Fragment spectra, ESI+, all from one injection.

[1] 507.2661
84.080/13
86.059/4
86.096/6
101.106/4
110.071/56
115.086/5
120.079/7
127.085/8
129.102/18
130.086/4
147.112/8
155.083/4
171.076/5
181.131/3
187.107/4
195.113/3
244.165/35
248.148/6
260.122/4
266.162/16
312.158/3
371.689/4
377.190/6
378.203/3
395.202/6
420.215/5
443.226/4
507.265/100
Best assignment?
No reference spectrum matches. Candidate ion formulas, none certain: C21H39N4O10+ (93% of fragment height). By mass alone: 147.112 C6H15N2O2+, 115.086 C5H11N2O+, 101.106 C5H13N2+, 86.096 C5H12N+, 86.059 C4H8NO+, 84.080 C5H10N+. Commonly read as 84.080 (lysine or pipecolate immonium), though other structures fit. Eluted at 132 s.

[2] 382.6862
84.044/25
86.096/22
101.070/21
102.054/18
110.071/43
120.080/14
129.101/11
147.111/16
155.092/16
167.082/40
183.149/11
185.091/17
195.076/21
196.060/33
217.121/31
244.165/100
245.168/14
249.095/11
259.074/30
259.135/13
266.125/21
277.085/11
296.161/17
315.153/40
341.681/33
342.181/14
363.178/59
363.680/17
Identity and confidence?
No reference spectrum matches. No confident formula. By mass alone: 102.054 C4H8NO2+, 101.070 C4H9N2O+, 86.096 C5H12N+. Commonly read as 86.096 (leucine or isoleucine immonium), though other structures fit. Eluted at 132 s.

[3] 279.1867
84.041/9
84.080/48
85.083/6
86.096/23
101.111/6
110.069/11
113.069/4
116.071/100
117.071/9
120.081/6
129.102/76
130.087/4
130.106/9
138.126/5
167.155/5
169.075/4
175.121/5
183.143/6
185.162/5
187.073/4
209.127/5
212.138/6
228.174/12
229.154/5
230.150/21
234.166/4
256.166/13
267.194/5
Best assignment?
Best ion formula, uncertain: C19H23N2+. A better scan would help confirm this. Much of the strong signal is not assigned to this ion. Eluted at 132 s.

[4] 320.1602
84.081/9 (C5H10N+)
86.057/5
86.096/22 (C5H12N+)
110.061/5
120.080/41
121.084/5
126.092/5 (C7H12NO+)
127.085/100 (C6H11N2O+)
128.070/5 (C6H10NO2+)
129.101/12 (C6H13N2O+)
130.049/4 (C5H8NO3+)
155.081/92 (C7H11N2O2+)
159.092/6 (C10H11N2+)
166.084/6
183.110/5
213.159/6
226.154/5
243.153/4
244.166/11
251.153/7
254.162/5
254.181/5
263.139/56 (C14H19N2O3+ (C2H3NO lost))
287.163/10
290.164/4
299.134/7
303.149/9
320.163/21 (C16H22N3O4+ precursor)
Annotation?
[M+H]+ of C16H21N3O4; a weak lead is Gly-Pro-Phe, NCC(=O)N1CCCC1C(=O)NC(Cc1ccccc1)C(=O)O or something close to it. Eluted at 133 s.
Possible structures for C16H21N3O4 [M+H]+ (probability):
  Gly-Pro-Phe, NCC(=O)N1CCCC1C(=O)NC(Cc1ccccc1)C(=O)O, p=70%
  none of these, p=30%

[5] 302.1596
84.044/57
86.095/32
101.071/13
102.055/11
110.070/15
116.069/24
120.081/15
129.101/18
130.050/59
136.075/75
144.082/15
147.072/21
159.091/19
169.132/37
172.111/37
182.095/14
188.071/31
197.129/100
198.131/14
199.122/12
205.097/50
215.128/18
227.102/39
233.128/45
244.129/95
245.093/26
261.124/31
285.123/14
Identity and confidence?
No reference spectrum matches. No confident formula. By mass alone: 144.082 C10H10N+, 130.050 C5H8NO3+, 102.055 C4H8NO2+, 101.071 C4H9N2O+, 86.095 C5H12N+, 84.044 C4H6NO+. Commonly read as 86.095 (leucine or isoleucine immonium), 84.044 (glutamate or glutamine fragment), though other structures fit. Eluted at 133 s.

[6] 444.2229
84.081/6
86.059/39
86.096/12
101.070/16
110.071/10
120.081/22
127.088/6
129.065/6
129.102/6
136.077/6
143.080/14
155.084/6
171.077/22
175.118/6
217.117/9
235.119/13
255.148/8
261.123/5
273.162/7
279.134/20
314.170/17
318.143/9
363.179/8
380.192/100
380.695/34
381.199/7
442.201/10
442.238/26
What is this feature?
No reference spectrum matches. No confident formula. By mass alone: 129.065 C5H9N2O2+, 101.070 C4H9N2O+, 86.096 C5H12N+, 86.059 C4H8NO+, 84.081 C5H10N+. Eluted at 133 s.

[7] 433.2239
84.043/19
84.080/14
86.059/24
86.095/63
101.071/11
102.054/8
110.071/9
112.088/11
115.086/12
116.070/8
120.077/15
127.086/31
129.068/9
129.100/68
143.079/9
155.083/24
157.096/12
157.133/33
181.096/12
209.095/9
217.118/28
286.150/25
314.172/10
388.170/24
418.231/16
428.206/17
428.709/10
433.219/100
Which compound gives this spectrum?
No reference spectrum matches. No confident formula. By mass alone: 116.070 C5H10NO2+, 115.086 C5H11N2O+, 102.054 C4H8NO2+, 101.071 C4H9N2O+, 86.095 C5H12N+, 86.059 C4H8NO+, 84.080 C5H10N+. Commonly read as 86.095 (leucine or isoleucine immonium), 84.080 (lysine or pipecolate immonium), though other structures fit. Eluted at 134 s.

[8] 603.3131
98.060/2
130.049/6 (C5H8NO3+)
136.076/11 (C8H10NO+)
147.076/17 (C5H11N2O3+)
169.133/8 (C9H17N2O+)
197.128/9 (C10H17N2O2+)
227.103/4
233.129/6 (C13H17N2O2+)
244.129/67 (C10H18N3O4+)
245.132/8
261.123/4 (C14H17N2O3+)
360.192/5
407.193/11
408.196/3
457.247/2
504.246/7 (C24H34N5O7+ (C5H9NO lost))
505.248/2
603.314/100 (C29H43N6O8+ precursor)
Identity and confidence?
Likely CC(C)C(N)C(=O)N1CCCC1C(=O)NC(Cc1ccc(O)cc1)C(=O)N1CCCC1C(=O)NC(CCC(N)=O)C(=O)O or a close isomer (C29H42N6O8, [M+H]+). Eluted at 134 s.
Possible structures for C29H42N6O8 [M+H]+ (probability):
  CC(C)C(N)C(=O)N1CCCC1C(=O)NC(Cc1ccc(O)cc1)C(=O)N1CCCC1C(=O)NC(CCC(N)=O)C(=O)O, p=77%
  none of these, p=23%

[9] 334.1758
84.041/6
84.080/23 (C5H10N+)
86.095/48 (C5H12N+)
110.068/6
115.086/6 (C5H11N2O+)
116.067/9
120.079/100
121.084/13
127.080/6
129.104/9
130.065/8 (C9H8N+)
136.076/6 (C8H10NO+)
141.102/43 (C7H13N2O+)
143.120/6
166.081/5 (C4H12N3O4+)
169.096/30 (C8H13N2O2+)
170.057/7
170.097/5
187.103/6
189.123/16 (C8H17N2O3+)
233.165/72 (C14H21N2O+)
234.165/6
244.163/6
261.160/19 (C15H21N2O2+ (C2H3NO2 lost))
263.136/89 (C14H19N2O3+ (C3H5NO lost))
264.142/9
285.138/6
301.186/5
What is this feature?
[M+H]+ of C17H23N3O4; a weak lead is Ala-Pro-Phe, CC(N)C(=O)N1CCCC1C(=O)NC(Cc1ccccc1)C(=O)O or something close to it. Eluted at 135 s.
Possible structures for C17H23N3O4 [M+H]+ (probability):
  Ala-Pro-Phe, CC(N)C(=O)N1CCCC1C(=O)NC(Cc1ccccc1)C(=O)O, p=68%
  none of these, p=32%

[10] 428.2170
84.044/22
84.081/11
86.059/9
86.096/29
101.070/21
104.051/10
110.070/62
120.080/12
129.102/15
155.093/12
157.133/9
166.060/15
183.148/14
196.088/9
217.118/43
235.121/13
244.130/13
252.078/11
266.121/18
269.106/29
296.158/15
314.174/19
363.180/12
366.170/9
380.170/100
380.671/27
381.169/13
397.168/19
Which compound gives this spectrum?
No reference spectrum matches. Candidate ion formulas, none certain: C23H30N3O5+ (86% of fragment height). By mass alone: 101.070 C4H9N2O+, 86.096 C5H12N+, 86.059 C4H8NO+, 84.081 C5H10N+, 84.044 C4H6NO+. Commonly read as 86.096 (leucine or isoleucine immonium), 84.044 (glutamate or glutamine fragment), though other structures fit. Eluted at 135 s.

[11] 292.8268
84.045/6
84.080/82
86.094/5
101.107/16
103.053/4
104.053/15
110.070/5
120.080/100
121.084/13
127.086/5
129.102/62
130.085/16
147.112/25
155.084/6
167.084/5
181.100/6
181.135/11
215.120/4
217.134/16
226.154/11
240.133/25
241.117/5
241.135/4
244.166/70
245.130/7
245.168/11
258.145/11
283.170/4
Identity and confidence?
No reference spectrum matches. No confident formula. By mass alone: 84.080 C5H10N+, 84.045 C4H6NO+. Commonly read as 84.080 (lysine or pipecolate immonium), though other structures fit. Eluted at 137 s.

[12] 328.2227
84.042/2
84.080/5 (C5H10N+)
86.096/19 (C5H12N+)
98.061/3
110.072/2
116.065/3
120.080/4
129.102/5 (C6H13N2O+)
137.084/2
147.107/2
159.093/2
169.133/56 (C9H17N2O+)
170.137/6
181.096/2
183.149/11 (C10H19N2O+)
197.128/31 (C10H17N2O2+)
198.131/3
211.144/15 (C11H19N2O2+)
212.143/3
215.139/100 (C10H19N2O3+)
216.141/8
229.155/23 (C11H21N2O3+ (C5H9NO lost))
230.153/3
231.170/10 (C11H23N2O3+ (C5H7NO lost))
244.158/3
328.224/51 (C16H30N3O4+ precursor)
What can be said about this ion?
[M+H]+ of C16H29N3O4; a weak lead is CCC(C)C(NC(=O)C1CCCN1C(=O)C(N)C(C)C)C(=O)O or something close to it. Eluted at 139 s.
Possible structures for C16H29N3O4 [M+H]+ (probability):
  Ile-Pro-Val, CCC(C)C(N)C(=O)N1CCCC1C(=O)NC(C(=O)O)C(C)C, p=28%
  Leu-Pro-Val, CC(C)CC(N)C(=O)N1CCCC1C(=O)NC(C(=O)O)C(C)C, p=14%
  Diprotin B, CC(C)CC(NC(=O)C1CCCN1C(=O)C(N)C(C)C)C(=O)O, p=8%
  CCC(C)C(NC(=O)C1CCCN1C(=O)C(N)C(C)C)C(=O)O, p=6%
  none of these, p=44%

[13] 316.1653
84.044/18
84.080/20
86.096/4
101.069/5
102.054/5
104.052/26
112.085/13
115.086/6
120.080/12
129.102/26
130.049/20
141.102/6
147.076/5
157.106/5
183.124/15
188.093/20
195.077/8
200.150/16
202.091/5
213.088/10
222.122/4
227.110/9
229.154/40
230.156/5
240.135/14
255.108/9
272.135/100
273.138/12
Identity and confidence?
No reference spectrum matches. No confident formula. By mass alone: 130.049 C5H8NO3+, 115.086 C5H11N2O+, 102.054 C4H8NO2+, 84.080 C5H10N+, 84.044 C4H6NO+. Commonly read as 84.080 (lysine or pipecolate immonium), 84.044 (glutamate or glutamine fragment), though other structures fit. Eluted at 140 s.

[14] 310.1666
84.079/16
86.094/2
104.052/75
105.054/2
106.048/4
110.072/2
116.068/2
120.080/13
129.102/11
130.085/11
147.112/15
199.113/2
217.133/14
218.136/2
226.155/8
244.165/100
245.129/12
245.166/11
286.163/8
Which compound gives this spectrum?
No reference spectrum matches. No confident formula. By mass alone: 84.079 C5H10N+. Commonly read as 84.079 (lysine or pipecolate immonium), though other structures fit. Eluted at 142 s.

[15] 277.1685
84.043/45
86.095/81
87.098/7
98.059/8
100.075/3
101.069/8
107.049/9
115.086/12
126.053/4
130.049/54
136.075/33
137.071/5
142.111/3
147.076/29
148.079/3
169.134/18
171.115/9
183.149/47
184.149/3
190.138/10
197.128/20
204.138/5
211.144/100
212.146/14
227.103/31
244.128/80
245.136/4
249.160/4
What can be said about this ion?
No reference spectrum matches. No confident formula. By mass alone: 169.134 C9H17N2O+, 115.086 C5H11N2O+, 86.095 C5H12N+. Commonly read as 86.095 (leucine or isoleucine immonium), though other structures fit. Eluted at 142 s.

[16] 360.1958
84.080/4
86.096/16 (C5H12N+)
104.052/18 (C4H10NS+)
110.072/4
116.069/5
120.081/11
129.102/9 (C6H13N2O+)
132.078/2
132.101/3
146.060/3
169.133/14 (C9H17N2O+)
181.098/4
188.070/9 (C11H10NO2+)
197.129/14 (C10H17N2O2+)
199.114/2
201.107/9
205.097/9
213.123/3
217.135/14 (C10H21N2OS+)
218.136/2
229.101/10 (C10H17N2O2S+)
229.155/100 (C11H21N2O3+)
230.160/9
244.168/3
245.130/11 (C11H21N2O2S+)
263.142/7 (C11H23N2O3S+ (C5H7NO lost))
265.153/6 (C14H21N2O3+ (C2H9NOS lost))
360.197/44 (C16H30N3O4S+ precursor)
What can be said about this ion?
Ion C16H30N3O4S+, likely [M+H]+ of C16H29N3O4S; structure open. Eluted at 145 s.
Possible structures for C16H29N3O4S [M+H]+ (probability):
  Met-Pro-Ile, CCC(C)C(NC(=O)C1CCCN1C(=O)C(N)CCSC)C(=O)O, p=26%
  Met-Pro-Leu, CSCCC(N)C(=O)N1CCCC1C(=O)NC(CC(C)C)C(=O)O, p=21%
  none of these, p=53%

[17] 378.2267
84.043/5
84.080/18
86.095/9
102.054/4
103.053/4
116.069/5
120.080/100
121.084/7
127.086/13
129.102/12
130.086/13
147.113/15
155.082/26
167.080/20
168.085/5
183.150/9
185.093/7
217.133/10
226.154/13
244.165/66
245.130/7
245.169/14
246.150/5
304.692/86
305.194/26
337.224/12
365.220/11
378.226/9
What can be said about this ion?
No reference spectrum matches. No confident formula. By mass alone: 116.069 C5H10NO2+, 86.095 C5H12N+, 84.080 C5H10N+. Commonly read as 84.080 (lysine or pipecolate immonium), though other structures fit. Eluted at 146 s.

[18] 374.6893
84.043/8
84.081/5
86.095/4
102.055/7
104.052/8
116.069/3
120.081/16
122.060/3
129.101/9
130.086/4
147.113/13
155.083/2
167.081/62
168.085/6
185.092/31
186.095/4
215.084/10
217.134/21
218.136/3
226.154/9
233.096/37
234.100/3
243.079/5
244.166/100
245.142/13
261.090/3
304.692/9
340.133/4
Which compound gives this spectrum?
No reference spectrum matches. No confident formula. By mass alone: 102.055 C4H8NO2+, 84.081 C5H10N+. Eluted at 147 s.

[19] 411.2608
83.060/3
84.079/4
86.060/5 (C4H8NO+)
86.096/8 (C5H12N+)
112.087/3
112.112/7 (C7H14N+)
116.070/5 (C5H10NO2+)
120.079/6
129.101/5 (C6H13N2O+)
139.123/6 (C8H15N2+)
141.138/4
153.102/18 (C8H13N2O+)
167.120/4
169.132/14 (C9H17N2O+)
181.097/6 (C9H13N2O2+)
195.112/7 (C10H15N2O2+)
197.128/35 (C10H17N2O2+)
198.135/4
215.139/100 (C10H19N2O3+)
216.140/7
229.155/5 (C11H21N2O3+)
294.181/8 (C15H24N3O3+)
298.177/46
299.181/7
302.171/4
312.194/3
365.257/5
411.261/30 (C20H35N4O5+ precursor)
Which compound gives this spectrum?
Ion C20H35N4O5+, likely [M+H]+ of C20H34N4O5; structure open. Eluted at 147 s.

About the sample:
Species named by the depositors: Homo sapiens
Acquired on: maXis
Preparation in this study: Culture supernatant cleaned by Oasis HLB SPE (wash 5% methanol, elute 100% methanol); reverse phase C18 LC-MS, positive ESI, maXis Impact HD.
Material: culture supernatant
Strain: Lactobacillus gasseri EX336960VC01
Setting: anaerobic
Medium: brain heart infusion broth
Method: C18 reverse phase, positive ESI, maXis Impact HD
Extract: SPE, 100% methanol elution
Study: HMP cultures full set
